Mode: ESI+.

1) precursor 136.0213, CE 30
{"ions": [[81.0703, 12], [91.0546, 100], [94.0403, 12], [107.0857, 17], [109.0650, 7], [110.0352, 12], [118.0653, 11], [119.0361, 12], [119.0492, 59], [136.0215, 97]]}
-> Tentative composition C7H6NS+. This spectrum alone may not be enough to confirm it. The spectrum may be mixed. Retention 2.2 min.

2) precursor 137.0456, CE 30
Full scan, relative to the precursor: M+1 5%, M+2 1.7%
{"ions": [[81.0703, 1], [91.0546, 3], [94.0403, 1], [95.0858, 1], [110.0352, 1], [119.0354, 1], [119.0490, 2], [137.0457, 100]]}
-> Precursor loses H2O to 119.0354, HCN to 110.0352, HNCO to 94.0403. Ion formula C5H5N4O+; adduct and structure open. Retention 2.2 min.

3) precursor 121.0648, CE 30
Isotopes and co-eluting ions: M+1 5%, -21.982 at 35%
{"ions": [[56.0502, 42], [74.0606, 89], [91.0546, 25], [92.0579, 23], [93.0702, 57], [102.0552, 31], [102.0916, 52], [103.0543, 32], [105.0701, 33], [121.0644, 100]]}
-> Precursor loses H2O to 103.0543, CO to 93.0702, CH2O to 91.0546. Tentative composition C8H9O+. This spectrum alone may not be enough to confirm it. Retention 2.2 min.

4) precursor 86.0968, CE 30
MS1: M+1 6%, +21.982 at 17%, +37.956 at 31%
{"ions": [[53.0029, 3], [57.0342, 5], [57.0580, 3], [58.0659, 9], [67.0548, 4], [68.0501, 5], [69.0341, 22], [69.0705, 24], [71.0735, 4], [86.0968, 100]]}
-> Precursor loses NH3 to 69.0705, C2H4 to 58.0659. Assigned ions: 69.0705 C5H9+, 58.0659 C3H8N+. C5H12N+; most likely C5H11N as [M+H]+. No structure assigned. Retention 2.2 min.

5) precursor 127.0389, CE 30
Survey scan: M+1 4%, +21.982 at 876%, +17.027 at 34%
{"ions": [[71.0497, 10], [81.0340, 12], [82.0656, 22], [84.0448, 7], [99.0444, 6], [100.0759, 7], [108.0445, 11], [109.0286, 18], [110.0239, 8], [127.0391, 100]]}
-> Precursor loses H2O to 109.0286, CO to 99.0444, CH2O2 to 81.0340. By mass alone: 109.0286 C6H5O2+, 81.0340 C5H5O+, 71.0497 C4H7O+. Retention 2.2 min.

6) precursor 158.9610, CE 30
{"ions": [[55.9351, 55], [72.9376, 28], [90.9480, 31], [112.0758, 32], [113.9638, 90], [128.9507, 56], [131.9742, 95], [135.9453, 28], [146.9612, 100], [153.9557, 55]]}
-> Reads as inorganic or metal-containing ion. Retention 2.1 min.

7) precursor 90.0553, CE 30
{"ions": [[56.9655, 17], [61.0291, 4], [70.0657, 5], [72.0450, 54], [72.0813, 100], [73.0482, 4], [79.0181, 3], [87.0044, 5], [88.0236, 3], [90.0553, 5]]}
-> Precursor loses H2O to 72.0450. C3H8NO2+; most likely C3H7NO2 as [M+H]+. No structure assigned. The spectrum may be mixed. Retention 2.2 min.

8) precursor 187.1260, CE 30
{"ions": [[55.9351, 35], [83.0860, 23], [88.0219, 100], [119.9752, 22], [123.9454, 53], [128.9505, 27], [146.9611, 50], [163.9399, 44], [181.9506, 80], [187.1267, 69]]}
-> Tentative composition C9H19N2S+. This spectrum alone may not be enough to confirm it. Much of the strong signal is not assigned to this ion. The spectrum may be mixed. Retention 2.2 min.

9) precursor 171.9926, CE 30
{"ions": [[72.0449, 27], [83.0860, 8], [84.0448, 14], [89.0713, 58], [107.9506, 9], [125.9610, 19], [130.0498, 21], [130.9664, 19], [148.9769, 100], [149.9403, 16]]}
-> Reads as inorganic or metal-containing ion. Retention 2.2 min.

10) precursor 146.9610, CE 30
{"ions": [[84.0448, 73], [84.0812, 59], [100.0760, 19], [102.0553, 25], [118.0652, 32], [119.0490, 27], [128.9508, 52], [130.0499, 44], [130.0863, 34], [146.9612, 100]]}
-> Precursor loses H2O to 128.9508. The spectrum may be mixed. Retention 2.2 min.

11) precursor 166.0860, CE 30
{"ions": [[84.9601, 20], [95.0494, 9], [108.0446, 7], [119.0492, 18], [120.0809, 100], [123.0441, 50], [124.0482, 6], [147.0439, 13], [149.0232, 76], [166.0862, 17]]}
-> Precursor loses CH2O2 to 120.0809. Fragments: 123.0441 C7H7O2+, 120.0809 C8H10N+. [M+H]+ of C9H11NO2, probably Phenylalanine, NC(Cc1ccccc1)C(=O)O. The spectrum may be mixed. Retention 2.2 min.
Candidates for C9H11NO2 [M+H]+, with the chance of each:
- Phenylalanine, NC(Cc1ccccc1)C(=O)O: 82%
- other: 18%

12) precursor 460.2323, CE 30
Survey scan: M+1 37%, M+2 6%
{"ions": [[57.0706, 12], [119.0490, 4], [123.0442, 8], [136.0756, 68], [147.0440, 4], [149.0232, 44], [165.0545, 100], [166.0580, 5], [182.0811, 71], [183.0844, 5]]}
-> Ranked ion formulas (unconfirmed): C25H34NO7+ (80% of fragment height). Under C25H34NO7+: fragments: 182.0811 C9H12NO3+, 165.0545 C9H9O3+, 149.0232 C8H5O3+, 123.0442 C7H7O2+, 119.0490 C8H7O+, 57.0706 C4H9+. Retention 2.1 min.

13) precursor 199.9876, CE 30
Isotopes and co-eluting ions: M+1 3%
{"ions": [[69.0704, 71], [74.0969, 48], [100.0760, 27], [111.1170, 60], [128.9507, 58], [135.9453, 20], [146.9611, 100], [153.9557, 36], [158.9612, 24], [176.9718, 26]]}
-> Probably not a sample metabolite as such: iron adduct ion, FeC5H8N2O3+. Retention 2.2 min.

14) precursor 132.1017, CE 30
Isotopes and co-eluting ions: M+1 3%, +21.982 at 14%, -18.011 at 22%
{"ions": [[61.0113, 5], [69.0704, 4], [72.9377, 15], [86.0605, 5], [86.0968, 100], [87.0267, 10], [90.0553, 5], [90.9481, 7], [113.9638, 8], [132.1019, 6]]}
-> Precursor loses CH2O2 to 86.0968. Main product ions: 90.0553 C3H8NO2+, 86.0968 C5H12N+, 86.0605 C4H8NO+. Tentatively Leucine, CC(C)CC(N)C(=O)O or a related isomer (C6H13NO2, [M+H]+). Class: Carboxylic acids and derivatives. Retention 2.1 min.
Candidates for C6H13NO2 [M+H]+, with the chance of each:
- Leucine, CC(C)CC(N)C(=O)O: 59%
- Isoleucine, CCC(C)C(N)C(=O)O: 8%
- other: 33%

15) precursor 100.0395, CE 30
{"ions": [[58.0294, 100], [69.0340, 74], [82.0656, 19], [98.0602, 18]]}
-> Precursor loses C2H2O to 58.0294. Tentative composition C4H6NO2+. The spectrum may be mixed. Retention 2.2 min.

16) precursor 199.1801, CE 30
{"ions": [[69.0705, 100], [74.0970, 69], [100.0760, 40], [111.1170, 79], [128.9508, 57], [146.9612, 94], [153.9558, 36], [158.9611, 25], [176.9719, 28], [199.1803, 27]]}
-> Main product ions: 111.1170 C8H15+, 100.0760 C5H10NO+, 74.0970 C4H12N+, 69.0705 C5H9+. C11H23N2O+; most likely C11H22N2O as [M+H]+. No structure assigned. The spectrum may be mixed. Retention 2.2 min.

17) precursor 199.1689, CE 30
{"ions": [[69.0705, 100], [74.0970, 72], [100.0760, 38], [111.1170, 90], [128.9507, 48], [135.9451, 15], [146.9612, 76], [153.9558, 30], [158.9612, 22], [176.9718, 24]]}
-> Ion formula C12H23O2+; adduct and structure open. Much of the strong signal is not assigned to this ion. The spectrum may be mixed. Retention 2.1 min.

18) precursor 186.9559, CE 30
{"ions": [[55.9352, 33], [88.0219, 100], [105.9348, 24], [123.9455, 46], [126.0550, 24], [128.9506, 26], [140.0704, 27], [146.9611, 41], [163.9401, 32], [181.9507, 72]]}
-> Probably not a sample metabolite as such: iron adduct ion, FeC4H5NO4+. Retention 2.2 min.

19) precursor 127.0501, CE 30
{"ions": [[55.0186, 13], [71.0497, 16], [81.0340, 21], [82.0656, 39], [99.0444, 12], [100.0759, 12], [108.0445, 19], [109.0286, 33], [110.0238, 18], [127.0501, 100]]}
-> Precursor loses NH3 to 110.0238. Assigned ions: 110.0238 C5H4NO2+, 71.0497 C4H7O+, 55.0186 C3H3O+. Ion formula C5H7N2O2+; adduct and structure open. Possibly formed in the source. The spectrum may be mixed. Retention 2.2 min.

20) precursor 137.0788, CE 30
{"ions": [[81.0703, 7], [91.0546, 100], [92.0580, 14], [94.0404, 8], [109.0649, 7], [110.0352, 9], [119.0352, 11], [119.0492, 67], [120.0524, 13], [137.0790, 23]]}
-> Ion formula C8H10NO+; adduct and structure open. What was isolated is the M+1 isotope of that ion. The spectrum may be mixed. Retention 2.1 min.

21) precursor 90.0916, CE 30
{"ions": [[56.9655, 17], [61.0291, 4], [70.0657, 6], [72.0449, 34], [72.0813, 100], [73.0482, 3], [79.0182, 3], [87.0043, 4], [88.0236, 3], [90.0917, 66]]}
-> Precursor loses H2O to 72.0813. [M+H]+ of C4H11NO; best candidate, uncertain: Dimethylethanolamine, CN(C)CCO. Class: Organonitrogen compounds. The spectrum may be mixed. Retention 2.2 min.
Candidates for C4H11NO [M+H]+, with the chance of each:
- Dimethylethanolamine, CN(C)CCO: 56%
- other: 44%

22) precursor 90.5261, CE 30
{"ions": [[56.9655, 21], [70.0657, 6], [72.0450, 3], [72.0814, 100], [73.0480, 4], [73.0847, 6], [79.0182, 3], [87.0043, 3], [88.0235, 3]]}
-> No confident match or formula. The spectrum may be mixed. Retention 2.2 min.

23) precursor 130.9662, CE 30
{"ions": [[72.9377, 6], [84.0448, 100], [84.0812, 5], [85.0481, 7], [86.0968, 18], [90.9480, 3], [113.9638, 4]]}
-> Unassigned. The spectrum may be mixed. Retention 2.2 min.

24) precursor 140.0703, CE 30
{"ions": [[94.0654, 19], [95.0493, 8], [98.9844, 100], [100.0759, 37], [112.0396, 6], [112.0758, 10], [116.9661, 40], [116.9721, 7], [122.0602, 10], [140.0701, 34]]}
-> Fragments: 122.0602 C7H8NO+, 112.0758 C6H10NO+, 94.0654 C6H8N+. Ion formula C7H10NO2+; adduct and structure open. The spectrum may be mixed. Retention 2.2 min.

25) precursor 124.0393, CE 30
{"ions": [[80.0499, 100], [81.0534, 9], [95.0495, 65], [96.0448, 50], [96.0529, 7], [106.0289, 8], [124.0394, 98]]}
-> Precursor loses CO to 96.0448, CO2 to 80.0499. Peaks explained: 106.0289 C6H4NO+, 96.0448 C5H6NO+, 80.0499 C5H6N+. [M+H]+ of C6H5NO2, probably nicotinic acid, O=C(O)c1cccnc1. Class: Pyridines and derivatives. The spectrum may be mixed. Retention 2.2 min.
Candidates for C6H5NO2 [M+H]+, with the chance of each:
- nicotinic acid, O=C(O)c1cccnc1: 87%
- other: 13%

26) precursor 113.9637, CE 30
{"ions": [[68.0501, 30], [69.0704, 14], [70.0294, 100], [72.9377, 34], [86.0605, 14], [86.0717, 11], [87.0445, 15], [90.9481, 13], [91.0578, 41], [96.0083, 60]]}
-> No confident match or formula. The spectrum may be mixed. Retention 2.2 min.

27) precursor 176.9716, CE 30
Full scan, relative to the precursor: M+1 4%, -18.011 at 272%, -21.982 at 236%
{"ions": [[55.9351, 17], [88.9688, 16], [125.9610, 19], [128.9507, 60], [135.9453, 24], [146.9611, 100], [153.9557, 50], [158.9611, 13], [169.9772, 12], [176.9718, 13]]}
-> Reads as inorganic or metal-containing ion. Retention 2.2 min.

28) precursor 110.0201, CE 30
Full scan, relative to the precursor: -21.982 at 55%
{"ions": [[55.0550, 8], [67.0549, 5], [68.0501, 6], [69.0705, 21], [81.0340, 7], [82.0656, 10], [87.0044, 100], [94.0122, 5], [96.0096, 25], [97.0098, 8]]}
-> Not annotated. Retention 2.1 min.

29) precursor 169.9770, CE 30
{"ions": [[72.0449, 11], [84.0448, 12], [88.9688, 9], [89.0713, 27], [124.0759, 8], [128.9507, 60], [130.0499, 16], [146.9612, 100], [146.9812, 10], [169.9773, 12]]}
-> Probably not a sample metabolite as such: iron adduct ion, FeC4H6N2O2+. Retention 2.2 min.

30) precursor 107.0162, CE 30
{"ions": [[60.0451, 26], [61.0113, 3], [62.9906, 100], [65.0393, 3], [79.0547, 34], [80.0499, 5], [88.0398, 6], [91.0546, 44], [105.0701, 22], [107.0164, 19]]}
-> No confident match or formula. The spectrum may be mixed. Retention 2.2 min.

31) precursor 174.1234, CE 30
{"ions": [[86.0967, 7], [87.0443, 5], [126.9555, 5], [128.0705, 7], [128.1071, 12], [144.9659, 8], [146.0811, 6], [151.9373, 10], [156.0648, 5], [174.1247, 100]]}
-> Assigned ions: 128.0705 C6H10NO2+, 87.0443 C4H7O2+, 86.0967 C5H12N+. Tentative composition C7H16N3O2+. The spectrum may be mixed. Retention 2.2 min.

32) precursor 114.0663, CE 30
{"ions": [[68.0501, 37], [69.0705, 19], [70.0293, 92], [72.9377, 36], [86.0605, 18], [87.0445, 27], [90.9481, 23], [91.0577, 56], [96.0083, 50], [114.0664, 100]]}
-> Tentative composition C4H8N3O+. This spectrum alone may not be enough to confirm it. The spectrum may be mixed. Retention 2.2 min.

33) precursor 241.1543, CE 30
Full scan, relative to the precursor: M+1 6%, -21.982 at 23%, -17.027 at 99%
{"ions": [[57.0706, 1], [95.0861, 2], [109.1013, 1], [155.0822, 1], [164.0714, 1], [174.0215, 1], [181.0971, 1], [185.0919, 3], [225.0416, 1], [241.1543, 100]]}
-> Precursor loses C4H8 to 185.0919. Main product ions: 185.0919 C8H13N2O3+, 95.0861 C7H11+. Tentative composition C12H21N2O3+. Retention 2.2 min.
Candidates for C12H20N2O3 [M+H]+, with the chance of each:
- 1-(2,2-dimethyloxan-4-yl)-6-methylpiperazine-2,5-dione, CC1C(=O)NCC(=O)N1C1CCOC(C)(C)C1: 13%
- other: 87%

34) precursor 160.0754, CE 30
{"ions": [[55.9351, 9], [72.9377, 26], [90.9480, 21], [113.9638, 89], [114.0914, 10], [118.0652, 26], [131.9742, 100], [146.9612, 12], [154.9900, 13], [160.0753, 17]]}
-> Tentative composition C10H10NO+. This scan alone may not settle the call. Much of the strong signal is not assigned to this ion. The spectrum may be mixed. Retention 2.2 min.

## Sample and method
Organism or sample type: Mus musculus
Mass spectrometer: Thermo Q Exactive Orbitrap
Strain: C57BL/6
Method: positive mode
Material: kidney
Treatment: unilateral ischemia-reperfusion (UIR)
Time: day 21 after surgery
This injection: fg-4592(10 mg/kg): 10
Data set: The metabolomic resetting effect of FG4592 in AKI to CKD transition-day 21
